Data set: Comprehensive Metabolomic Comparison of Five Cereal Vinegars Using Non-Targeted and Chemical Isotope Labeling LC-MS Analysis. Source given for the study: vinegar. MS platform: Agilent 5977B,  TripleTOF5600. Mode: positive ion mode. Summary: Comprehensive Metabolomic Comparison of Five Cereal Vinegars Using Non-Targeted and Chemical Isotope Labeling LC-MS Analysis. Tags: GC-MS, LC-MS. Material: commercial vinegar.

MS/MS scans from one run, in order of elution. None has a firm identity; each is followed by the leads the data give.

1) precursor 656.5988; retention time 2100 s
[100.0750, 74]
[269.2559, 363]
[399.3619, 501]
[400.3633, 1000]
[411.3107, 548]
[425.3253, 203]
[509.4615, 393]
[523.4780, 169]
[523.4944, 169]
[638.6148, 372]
Ion formula probably C39H79N2O5+. What was isolated is the M+1 isotope of that ion.

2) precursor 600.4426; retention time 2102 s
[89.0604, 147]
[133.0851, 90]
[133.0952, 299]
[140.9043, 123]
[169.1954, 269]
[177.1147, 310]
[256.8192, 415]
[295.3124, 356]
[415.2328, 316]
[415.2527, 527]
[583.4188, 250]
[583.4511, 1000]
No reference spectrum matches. Formula: undetermined. Mass differences fit NH3 to 583.4188. Small ions: 169.1954 C12H25+, 89.0604 C4H9O2+.

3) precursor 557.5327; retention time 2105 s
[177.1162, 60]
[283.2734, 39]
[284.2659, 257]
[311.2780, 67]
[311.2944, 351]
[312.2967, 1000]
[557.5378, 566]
Ion formula probably C34H70NO4+. What was isolated is the M+1 isotope of that ion.

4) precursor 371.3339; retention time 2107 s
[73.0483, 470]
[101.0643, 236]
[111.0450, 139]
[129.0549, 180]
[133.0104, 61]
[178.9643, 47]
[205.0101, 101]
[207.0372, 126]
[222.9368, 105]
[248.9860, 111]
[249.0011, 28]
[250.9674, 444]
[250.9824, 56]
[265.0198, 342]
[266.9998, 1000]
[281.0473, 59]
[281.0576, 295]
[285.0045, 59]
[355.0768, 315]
Likely siloxane background ion.

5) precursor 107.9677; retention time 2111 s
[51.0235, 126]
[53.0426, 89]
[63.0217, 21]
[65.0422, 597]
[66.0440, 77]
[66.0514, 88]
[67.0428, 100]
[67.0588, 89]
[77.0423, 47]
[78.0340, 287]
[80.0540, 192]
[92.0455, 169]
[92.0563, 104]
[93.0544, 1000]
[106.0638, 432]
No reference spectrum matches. Formula: undetermined.

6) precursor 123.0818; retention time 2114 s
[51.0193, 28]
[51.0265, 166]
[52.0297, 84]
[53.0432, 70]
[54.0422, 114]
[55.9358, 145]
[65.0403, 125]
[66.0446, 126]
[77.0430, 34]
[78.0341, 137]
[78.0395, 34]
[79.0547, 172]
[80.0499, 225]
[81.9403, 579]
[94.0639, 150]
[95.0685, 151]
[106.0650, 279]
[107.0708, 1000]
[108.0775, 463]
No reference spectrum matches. Formula: undetermined. Small ions: 79.0547 C6H7+.

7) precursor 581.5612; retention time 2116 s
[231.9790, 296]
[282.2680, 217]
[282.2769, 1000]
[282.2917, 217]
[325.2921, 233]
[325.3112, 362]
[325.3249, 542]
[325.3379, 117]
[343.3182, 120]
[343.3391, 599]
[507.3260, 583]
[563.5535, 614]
Ion formula probably C36H73N2O3+.

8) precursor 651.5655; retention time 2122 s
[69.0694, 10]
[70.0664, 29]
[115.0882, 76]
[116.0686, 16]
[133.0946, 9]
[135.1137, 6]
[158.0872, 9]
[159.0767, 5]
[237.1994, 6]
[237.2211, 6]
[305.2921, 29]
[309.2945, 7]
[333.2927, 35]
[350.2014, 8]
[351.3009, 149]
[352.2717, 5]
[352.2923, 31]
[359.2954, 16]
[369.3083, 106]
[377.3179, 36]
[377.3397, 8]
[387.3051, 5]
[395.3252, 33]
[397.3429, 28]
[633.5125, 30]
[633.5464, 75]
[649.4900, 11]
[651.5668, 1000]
[M+H]+ of C39H74N2O5; a weak lead is CCCCCCCCC=CCCCCCCCC(=O)OC(CCCCCCCC)CCCCCCC(=O)NC(CCCN)C(=O)O or something close to it.

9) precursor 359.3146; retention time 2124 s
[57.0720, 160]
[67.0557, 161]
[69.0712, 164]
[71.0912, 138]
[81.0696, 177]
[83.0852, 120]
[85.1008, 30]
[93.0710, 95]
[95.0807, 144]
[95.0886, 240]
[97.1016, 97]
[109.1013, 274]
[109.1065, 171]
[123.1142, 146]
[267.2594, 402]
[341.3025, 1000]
The ion is C21H43O4+.

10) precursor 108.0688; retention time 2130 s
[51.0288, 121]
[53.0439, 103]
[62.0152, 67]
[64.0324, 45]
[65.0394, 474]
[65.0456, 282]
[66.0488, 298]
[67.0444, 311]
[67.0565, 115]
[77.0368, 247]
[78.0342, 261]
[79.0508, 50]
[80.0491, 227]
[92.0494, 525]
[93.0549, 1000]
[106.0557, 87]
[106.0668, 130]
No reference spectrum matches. Formula: undetermined. Small ions: 92.0494 C6H6N+, 80.0491 C5H6N+, 78.0342 C5H4N+, 65.0394 C5H5+.

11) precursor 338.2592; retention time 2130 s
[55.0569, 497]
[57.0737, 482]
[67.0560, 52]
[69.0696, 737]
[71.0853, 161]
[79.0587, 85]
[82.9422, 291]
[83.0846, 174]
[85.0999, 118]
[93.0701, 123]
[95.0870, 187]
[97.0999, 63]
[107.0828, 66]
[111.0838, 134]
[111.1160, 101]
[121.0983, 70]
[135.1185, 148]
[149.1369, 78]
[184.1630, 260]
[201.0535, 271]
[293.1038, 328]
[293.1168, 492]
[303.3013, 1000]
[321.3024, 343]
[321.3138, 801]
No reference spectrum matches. Formula: undetermined. Small ions: 93.0701 C7H9+, 71.0853 C5H11+, 69.0696 C5H9+.

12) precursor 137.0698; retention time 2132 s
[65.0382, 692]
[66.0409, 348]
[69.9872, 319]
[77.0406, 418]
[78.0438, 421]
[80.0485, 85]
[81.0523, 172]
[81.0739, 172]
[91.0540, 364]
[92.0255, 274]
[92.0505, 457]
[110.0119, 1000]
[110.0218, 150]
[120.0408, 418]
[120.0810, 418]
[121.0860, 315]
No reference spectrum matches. Formula: undetermined. Small ions: 91.0540 C7H7+, 65.0382 C5H5+. Commonly read as 91.0540 (benzyl or tropylium), though other structures fit.

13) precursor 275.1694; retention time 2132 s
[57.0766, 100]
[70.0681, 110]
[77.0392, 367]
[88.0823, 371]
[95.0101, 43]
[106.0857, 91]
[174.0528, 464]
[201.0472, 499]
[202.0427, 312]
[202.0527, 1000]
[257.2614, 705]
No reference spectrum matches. Formula: undetermined. Small ions: 106.0857 C4H12NO2+.

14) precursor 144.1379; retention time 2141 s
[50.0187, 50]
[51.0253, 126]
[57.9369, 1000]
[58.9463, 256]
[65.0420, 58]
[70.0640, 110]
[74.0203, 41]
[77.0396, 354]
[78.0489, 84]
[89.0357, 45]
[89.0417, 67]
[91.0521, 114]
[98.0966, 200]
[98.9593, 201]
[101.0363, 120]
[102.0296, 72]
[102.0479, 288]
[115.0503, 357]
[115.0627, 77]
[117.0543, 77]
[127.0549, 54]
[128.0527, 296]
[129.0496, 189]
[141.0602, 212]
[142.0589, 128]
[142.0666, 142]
Ion formula probably C8H18NO+. Some main peaks are unassigned, so the spectrum may be mixed.

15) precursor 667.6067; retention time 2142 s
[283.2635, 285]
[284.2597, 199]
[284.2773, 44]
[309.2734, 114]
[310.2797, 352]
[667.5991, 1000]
The ion is C41H80NO5+. What was isolated is the M+1 isotope of that ion.

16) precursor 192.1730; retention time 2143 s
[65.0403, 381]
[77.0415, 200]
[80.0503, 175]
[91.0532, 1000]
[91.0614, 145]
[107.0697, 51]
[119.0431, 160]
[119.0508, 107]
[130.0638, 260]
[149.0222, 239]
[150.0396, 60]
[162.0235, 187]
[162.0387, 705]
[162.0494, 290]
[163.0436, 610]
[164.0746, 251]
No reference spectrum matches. Formula: undetermined.

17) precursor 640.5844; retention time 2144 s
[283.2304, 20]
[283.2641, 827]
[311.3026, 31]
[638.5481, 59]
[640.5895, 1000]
Ion formula probably C39H78NO5+.
Peaks: m/z 283.2641 C18H35O2+; m/z 640.5895 C39H78NO5+ precursor

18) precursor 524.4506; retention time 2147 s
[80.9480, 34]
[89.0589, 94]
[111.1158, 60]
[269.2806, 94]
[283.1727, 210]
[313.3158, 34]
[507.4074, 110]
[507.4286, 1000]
Ion formula probably C28H62NO7+.
Peaks: m/z 507.4286 C28H59O7+ (NH3 lost)
Possible structures for C28H58O7 [M+NH4]+ (probability): CCCCCCCCCCCCCCCCOCCOCCOCCOCCOCCOCCO (46%); something else (54%)

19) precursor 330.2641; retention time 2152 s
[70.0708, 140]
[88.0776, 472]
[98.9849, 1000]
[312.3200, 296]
Ion formula probably C18H36NO4+.
